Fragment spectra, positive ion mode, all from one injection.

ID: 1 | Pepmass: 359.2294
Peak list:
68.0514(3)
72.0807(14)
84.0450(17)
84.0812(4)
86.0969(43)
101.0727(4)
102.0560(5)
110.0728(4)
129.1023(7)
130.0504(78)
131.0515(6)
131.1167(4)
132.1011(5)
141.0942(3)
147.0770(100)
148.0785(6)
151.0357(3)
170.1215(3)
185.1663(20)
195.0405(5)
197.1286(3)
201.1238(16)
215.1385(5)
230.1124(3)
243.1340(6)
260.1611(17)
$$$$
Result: [M+H]+ of C16H30N4O5; a weak lead is Val-Ile-Gln, CCC(C)C(NC(=O)C(N)C(C)C)C(=O)NC(CCC(N)=O)C(=O)O or something close to it. Likely class: Polypeptides. Elutes at 0.9 min.
Peak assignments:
  m/z 72.0807 C4H10N+
  m/z 84.0450 C4H6NO+
  m/z 86.0969 C5H12N+
  m/z 102.0560 C4H8NO2+
  m/z 129.1023 C6H13N2O+
  m/z 130.0504 C5H8NO3+
  m/z 147.0770 C5H11N2O3+
  m/z 185.1663 C10H21N2O+
  m/z 195.0405 C8H7N2O4+
  m/z 201.1238 C9H17N2O3+
  m/z 243.1340 C11H19N2O4+
  m/z 260.1611 C11H22N3O4+
Possible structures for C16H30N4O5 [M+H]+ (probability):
  0.30 Val-Leu-Gln, CC(C)CC(NC(=O)C(N)C(C)C)C(=O)NC(CCC(N)=O)C(=O)O
  0.11 Val-Ile-Gln, CCC(C)C(NC(=O)C(N)C(C)C)C(=O)NC(CCC(N)=O)C(=O)O
  0.59 something else

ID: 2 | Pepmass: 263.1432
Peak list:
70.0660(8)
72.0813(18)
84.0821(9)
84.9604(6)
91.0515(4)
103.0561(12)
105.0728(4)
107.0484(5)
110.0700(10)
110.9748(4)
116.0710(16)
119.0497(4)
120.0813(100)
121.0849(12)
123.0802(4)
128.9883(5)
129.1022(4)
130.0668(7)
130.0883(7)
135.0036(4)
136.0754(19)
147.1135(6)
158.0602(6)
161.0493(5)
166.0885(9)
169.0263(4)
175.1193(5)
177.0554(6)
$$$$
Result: Fragments with one fitting formula: 147.1135 C6H15N2O2+, 116.0710 C5H10NO2+, 72.0813 C4H10N+, 70.0660 C4H8N+. Elutes at 2.6 min.

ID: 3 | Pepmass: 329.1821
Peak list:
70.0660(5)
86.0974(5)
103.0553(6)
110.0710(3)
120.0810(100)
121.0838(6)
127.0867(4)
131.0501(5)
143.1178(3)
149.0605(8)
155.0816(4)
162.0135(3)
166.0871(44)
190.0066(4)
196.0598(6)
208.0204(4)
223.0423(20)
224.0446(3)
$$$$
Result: Likely formula C14H24N4O5 ([M+H]+, ion C14H25N4O5+). Likely class: Polypeptides. This scan alone may not settle the call. Elutes at 0.6 min.
Peak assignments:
  m/z 70.0660 C4H8N+
  m/z 86.0974 C5H12N+
  m/z 103.0553 C8H7+
  m/z 120.0810 C8H10N+
  m/z 127.0867 C6H11N2O+
  m/z 131.0501 C9H7O+
  m/z 149.0605 C9H9O2+
  m/z 166.0871 C9H12NO2+
Possible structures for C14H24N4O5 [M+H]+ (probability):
  0.18 CC(C)C(NC(=O)CNC(=O)C1CCCN1)C(=O)NCC(=O)O (in silico)
  0.82 something else

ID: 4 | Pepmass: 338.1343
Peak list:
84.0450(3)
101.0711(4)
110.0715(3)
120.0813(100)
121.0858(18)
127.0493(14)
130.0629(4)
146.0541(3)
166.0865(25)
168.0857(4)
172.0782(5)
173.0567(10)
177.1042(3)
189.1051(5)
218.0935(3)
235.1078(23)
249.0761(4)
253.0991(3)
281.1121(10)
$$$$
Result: [M+H]+ of C15H19N3O6; a weak lead is Gly-Asp-Phe, NCC(=O)NC(CC(=O)O)C(=O)NC(Cc1ccccc1)C(=O)O or something close to it. Elutes at 1.8 min.
Peak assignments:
  m/z 120.0813 C8H10N+
  m/z 166.0865 C9H12NO2+
  m/z 173.0567 C6H9N2O4+
  m/z 235.1078 C12H15N2O3+
Possible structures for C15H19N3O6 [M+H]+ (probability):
  0.37 Gly-Asp-Phe, NCC(=O)NC(CC(=O)O)C(=O)NC(Cc1ccccc1)C(=O)O
  0.63 something else

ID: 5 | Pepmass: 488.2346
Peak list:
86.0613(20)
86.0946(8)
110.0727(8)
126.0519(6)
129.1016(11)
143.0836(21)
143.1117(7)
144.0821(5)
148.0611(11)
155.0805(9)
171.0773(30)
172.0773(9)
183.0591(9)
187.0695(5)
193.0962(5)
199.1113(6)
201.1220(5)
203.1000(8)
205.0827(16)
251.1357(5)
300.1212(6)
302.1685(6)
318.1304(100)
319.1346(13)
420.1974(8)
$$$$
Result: [M+H]+ of C20H33N5O9; a weak lead is CC(C)CC(NC(=O)CN)C(=O)N1CC(O)CC1C(=O)NCC(=O)NC(CCC(=O)O)C(=O)O or something close to it. Elutes at 2.3 min.
Peak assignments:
  m/z 144.0821 C10H10N+
  m/z 148.0611 C5H10NO4+
  m/z 171.0773 C7H11N2O3+
  m/z 205.0827 C7H13N2O5+
  m/z 251.1357 C8H19N4O5+
  m/z 302.1685 C8H24N5O7+
  m/z 318.1304 C12H20N3O7+
  m/z 420.1974 C17H30N3O9+
Possible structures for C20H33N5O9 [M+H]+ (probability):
  0.22 CC(C)CC(NC(=O)CN)C(=O)N1CC(O)CC1C(=O)NCC(=O)NC(CCC(=O)O)C(=O)O
  0.04 CCC(C)C(NC(=O)CN)C(=O)N1CC(O)CC1C(=O)NCC(=O)NC(CCC(=O)O)C(=O)O (in silico)
  0.74 something else

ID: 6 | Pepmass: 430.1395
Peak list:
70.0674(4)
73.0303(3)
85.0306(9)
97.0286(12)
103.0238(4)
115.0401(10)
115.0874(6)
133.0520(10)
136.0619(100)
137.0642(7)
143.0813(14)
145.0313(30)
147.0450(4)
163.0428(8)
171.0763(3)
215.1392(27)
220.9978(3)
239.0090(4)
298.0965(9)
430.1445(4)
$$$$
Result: Likely formula C16H23N5O7S ([M+H]+, ion C16H24N5O7S+). This scan alone may not settle the call. Elutes at 2.4 min.
Peak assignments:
  m/z 97.0286 C5H5O2+
  m/z 115.0401 C5H7O3+
  m/z 115.0874 C5H11N2O+
  m/z 133.0520 C6H5N4+
  m/z 136.0619 C5H6N5+
  m/z 143.0813 C6H11N2O2+
  m/z 145.0313 C6H9O2S+
  m/z 163.0428 C6H11O3S+
  m/z 215.1392 C10H19N2O3+
  m/z 430.1445 C16H24N5O7S+ (precursor)
Possible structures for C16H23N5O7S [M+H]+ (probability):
  0.14 CSCC1OC(n2cnc3c(NC4OC(CO)C(O)C4O)ncnc32)C(O)C1O (in silico)
  0.86 something else

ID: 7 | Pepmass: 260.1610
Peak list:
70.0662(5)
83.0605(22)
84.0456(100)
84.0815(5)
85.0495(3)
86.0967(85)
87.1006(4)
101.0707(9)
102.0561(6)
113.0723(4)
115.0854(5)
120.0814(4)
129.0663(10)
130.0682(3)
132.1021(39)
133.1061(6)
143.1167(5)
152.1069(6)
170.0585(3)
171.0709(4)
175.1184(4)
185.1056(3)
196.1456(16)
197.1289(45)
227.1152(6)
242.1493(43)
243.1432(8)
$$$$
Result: [M+H]+ of C11H21N3O4; a weak lead is Gln-Leu, CC(C)CC(NC(=O)C(N)CCC(N)=O)C(=O)O or something close to it. Elutes at 0.8 min.
Peak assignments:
  m/z 70.0662 C4H8N+
  m/z 83.0605 C4H7N2+
  m/z 84.0456 C4H6NO+
  m/z 84.0815 C5H10N+
  m/z 86.0967 C5H12N+
  m/z 101.0707 C4H9N2O+
  m/z 102.0561 C4H8NO2+
  m/z 120.0814 C8H10N+
  m/z 129.0663 C5H9N2O2+
  m/z 132.1021 C6H14NO2+
  m/z 152.1069 C9H14NO+
  m/z 196.1456 C10H18N3O+
  m/z 197.1289 C10H17N2O2+
Possible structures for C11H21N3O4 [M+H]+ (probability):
  0.54 Gln-Leu, CC(C)CC(NC(=O)C(N)CCC(N)=O)C(=O)O
  0.05 Gln-Ile, CCC(C)C(NC(=O)C(N)CCC(N)=O)C(=O)O
  0.41 something else

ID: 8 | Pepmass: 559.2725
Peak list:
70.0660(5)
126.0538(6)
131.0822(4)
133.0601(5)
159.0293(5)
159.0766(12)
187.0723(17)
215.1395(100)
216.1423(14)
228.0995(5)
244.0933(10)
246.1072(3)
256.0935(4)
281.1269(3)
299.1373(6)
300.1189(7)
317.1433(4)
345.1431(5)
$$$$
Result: Likely formula C23H38N6O10 ([M+H]+, ion C23H39N6O10+). Likely class: Polypeptides. Elutes at 2.4 min.
Peak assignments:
  m/z 70.0660 C4H8N+
  m/z 159.0293 C6H7O5+
  m/z 159.0766 C6H11N2O3+
  m/z 215.1395 C10H19N2O3+
  m/z 228.0995 C9H14N3O4+
  m/z 244.0933 C9H14N3O5+
  m/z 300.1189 C12H18N3O6+

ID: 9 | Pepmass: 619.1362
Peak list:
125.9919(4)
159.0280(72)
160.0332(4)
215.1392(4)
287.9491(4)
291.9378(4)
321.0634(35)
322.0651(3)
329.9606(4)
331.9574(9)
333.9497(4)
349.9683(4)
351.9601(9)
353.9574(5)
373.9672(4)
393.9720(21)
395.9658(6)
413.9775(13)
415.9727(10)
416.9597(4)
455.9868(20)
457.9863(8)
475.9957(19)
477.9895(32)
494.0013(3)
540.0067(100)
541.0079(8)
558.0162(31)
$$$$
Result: Tentative composition C22H28N8NaO8S2+. Elutes at 2.3 min.
Peak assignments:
  m/z 215.1392 C10H19N2O3+
  m/z 455.9868 C10H9N8NaO8S2+•
  m/z 475.9957 C15H11N5NaO8S2+
Possible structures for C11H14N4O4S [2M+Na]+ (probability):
  0.30 5'-Methylthioinosine, CSCC1OC(n2cnc3c(=O)[nH]cnc32)C(O)C1O
  0.11 CC1(n2cnc3c(=O)[nH]cnc32)OC(CO)C(O)C1S
  0.08 CSC1C(O)C(CO)OC1n1cnc2c(=O)[nH]cnc21
  0.04 CC(O)C1OC(n2cnc3c(=O)[nH]cnc32)C(S)C1O
  0.47 something else

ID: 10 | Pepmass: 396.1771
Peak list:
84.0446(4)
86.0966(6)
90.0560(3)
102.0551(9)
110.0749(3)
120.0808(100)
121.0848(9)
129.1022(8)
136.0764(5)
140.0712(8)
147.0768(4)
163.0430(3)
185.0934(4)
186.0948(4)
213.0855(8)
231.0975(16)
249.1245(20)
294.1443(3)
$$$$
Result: [M+H]+ of C18H25N3O7; a weak lead is Phe-Glu-Thr, CC(O)C(NC(=O)C(CCC(=O)O)NC(=O)C(N)Cc1ccccc1)C(=O)O or something close to it. Elutes at 2.3 min.
Peak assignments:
  m/z 86.0966 C5H12N+
  m/z 102.0551 C4H8NO2+
  m/z 120.0808 C8H10N+
  m/z 129.1022 C6H13N2O+
  m/z 136.0764 C8H10NO+
  m/z 140.0712 C7H10NO2+
  m/z 147.0768 C5H11N2O3+
  m/z 231.0975 C9H15N2O5+
  m/z 249.1245 C13H17N2O3+
Possible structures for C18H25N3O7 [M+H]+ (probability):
  0.30 Phe-Glu-Thr, CC(O)C(NC(=O)C(CCC(=O)O)NC(=O)C(N)Cc1ccccc1)C(=O)O
  0.20 Glu-Phe-Thr, CC(O)C(NC(=O)C(Cc1ccccc1)NC(=O)C(N)CCC(=O)O)C(=O)O
  0.50 something else

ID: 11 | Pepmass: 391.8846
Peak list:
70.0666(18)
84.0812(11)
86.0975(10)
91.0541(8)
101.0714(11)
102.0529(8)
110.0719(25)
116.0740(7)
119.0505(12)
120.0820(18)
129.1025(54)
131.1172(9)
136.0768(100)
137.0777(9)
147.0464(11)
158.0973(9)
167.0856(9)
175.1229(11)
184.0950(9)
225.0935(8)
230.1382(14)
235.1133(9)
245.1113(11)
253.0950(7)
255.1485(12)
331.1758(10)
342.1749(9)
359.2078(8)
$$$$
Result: Fragments with one fitting formula: 158.0973 C11H12N+, 136.0768 C8H10NO+, 101.0714 C4H9N2O+, 91.0541 C7H7+, 86.0975 C5H12N+, 84.0812 C5H10N+. Elutes at 2.5 min.

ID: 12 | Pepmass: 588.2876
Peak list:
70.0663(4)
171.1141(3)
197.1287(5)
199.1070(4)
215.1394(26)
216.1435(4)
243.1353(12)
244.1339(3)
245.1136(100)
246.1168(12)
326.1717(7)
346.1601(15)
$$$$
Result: Likely formula C25H41N5O11 ([M+H]+, ion C25H42N5O11+). Likely class: Polypeptides. Elutes at 2.5 min.
Peak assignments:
  m/z 70.0663 C4H8N+
  m/z 197.1287 C10H17N2O2+
  m/z 215.1394 C10H19N2O3+
  m/z 243.1353 C11H19N2O4+
  m/z 245.1136 C10H17N2O5+
  m/z 326.1717 C15H24N3O5+
Possible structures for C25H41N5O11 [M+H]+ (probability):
  0.13 CCC(C)C(NC(=O)C(N)CCC(=O)O)C(=O)NC(C(=O)N1CCCC1C(=O)NC(CCC(=O)O)C(=O)O)C(C)O (in silico)
  0.06 CC(C)CC(NC(=O)C(N)CCC(=O)O)C(=O)NC(C(=O)N1CCCC1C(=O)NC(CCC(=O)O)C(=O)O)C(C)O (in silico)
  0.81 something else

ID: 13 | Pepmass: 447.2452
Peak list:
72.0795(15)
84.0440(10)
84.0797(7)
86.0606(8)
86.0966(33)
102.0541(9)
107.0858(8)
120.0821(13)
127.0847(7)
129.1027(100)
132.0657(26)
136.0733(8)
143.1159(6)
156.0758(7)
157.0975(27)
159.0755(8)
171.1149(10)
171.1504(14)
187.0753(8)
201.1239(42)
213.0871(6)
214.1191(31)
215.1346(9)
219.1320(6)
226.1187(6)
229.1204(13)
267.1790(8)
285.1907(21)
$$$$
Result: Likely formula C19H34N4O8 ([M+H]+, ion C19H35N4O8+). Likely class: Polypeptides. This scan alone may not settle the call. Elutes at 2.4 min.
Peak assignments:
  m/z 84.0440 C4H6NO+
  m/z 86.0606 C4H8NO+
  m/z 86.0966 C5H12N+
  m/z 107.0858 C8H11+
  m/z 120.0821 C8H10N+
  m/z 129.1027 C6H13N2O+
  m/z 132.0657 C5H10NO3+
  m/z 157.0975 C7H13N2O2+
  m/z 171.1504 C9H19N2O+
  m/z 187.0753 C12H11O2+
  m/z 201.1239 C9H17N2O3+
  m/z 213.0871 C9H13N2O4+
  m/z 214.1191 C9H16N3O3+
  m/z 226.1187 C10H16N3O3+
Possible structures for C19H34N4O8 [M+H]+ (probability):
  0.11 CC(C)CC(NC(=O)C(CCC(=O)O)NC(=O)C(N)C(C)C)C(=O)NC(CO)C(=O)O (in silico)
  0.04 CCC(C)C(NC(=O)C(CCC(=O)O)NC(=O)C(N)C(C)C)C(=O)NC(CO)C(=O)O (in silico)
  0.85 something else

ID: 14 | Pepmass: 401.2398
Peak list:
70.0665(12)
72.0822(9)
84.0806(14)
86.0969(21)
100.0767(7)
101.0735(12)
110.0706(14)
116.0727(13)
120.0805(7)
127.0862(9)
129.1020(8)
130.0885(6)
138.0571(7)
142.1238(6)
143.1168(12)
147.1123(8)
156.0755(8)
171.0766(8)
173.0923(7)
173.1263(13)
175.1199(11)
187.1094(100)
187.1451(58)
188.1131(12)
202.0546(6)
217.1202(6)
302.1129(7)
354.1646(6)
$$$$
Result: Tentative composition C18H33N4O6+. Elutes at 2.5 min.

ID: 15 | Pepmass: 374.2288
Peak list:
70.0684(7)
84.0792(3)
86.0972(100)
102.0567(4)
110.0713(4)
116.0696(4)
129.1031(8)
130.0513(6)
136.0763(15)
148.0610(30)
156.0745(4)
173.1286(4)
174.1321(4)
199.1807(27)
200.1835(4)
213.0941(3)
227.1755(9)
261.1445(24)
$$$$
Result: [M+H]+ of C17H31N3O6; a weak lead is Ile-Ile-Glu, CCC(C)C(N)C(=O)NC(C(=O)NC(CCC(=O)O)C(=O)O)C(C)CC or something close to it. Elutes at 2.5 min.
Peak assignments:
  m/z 86.0972 C5H12N+
  m/z 110.0713 C5H8N3+
  m/z 129.1031 C6H13N2O+
  m/z 130.0513 C5H8NO3+
  m/z 136.0763 C8H10NO+
  m/z 148.0610 C5H10NO4+
  m/z 199.1807 C11H23N2O+
  m/z 227.1755 C12H23N2O2+
  m/z 261.1445 C11H21N2O5+
Possible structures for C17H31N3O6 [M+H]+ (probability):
  0.16 Ile-Ile-Glu, CCC(C)C(N)C(=O)NC(C(=O)NC(CCC(=O)O)C(=O)O)C(C)CC
  0.10 Leu-Leu-Glu, CC(C)CC(N)C(=O)NC(CC(C)C)C(=O)NC(CCC(=O)O)C(=O)O
  0.07 Ile-Leu-Glu, CCC(C)C(N)C(=O)NC(CC(C)C)C(=O)NC(CCC(=O)O)C(=O)O
  0.05 Leu-Ile-Glu, CCC(C)C(NC(=O)C(N)CC(C)C)C(=O)NC(CCC(=O)O)C(=O)O
  0.62 something else

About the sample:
Organism or sample type: Acinonyx jubatus
MS platform: maXis
Health: unhealthy (liver necrosis syndrome or other condition)
Material: feces
Data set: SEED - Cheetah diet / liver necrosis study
Keywords: cheetah, liver, diet, food, fecal
Accession: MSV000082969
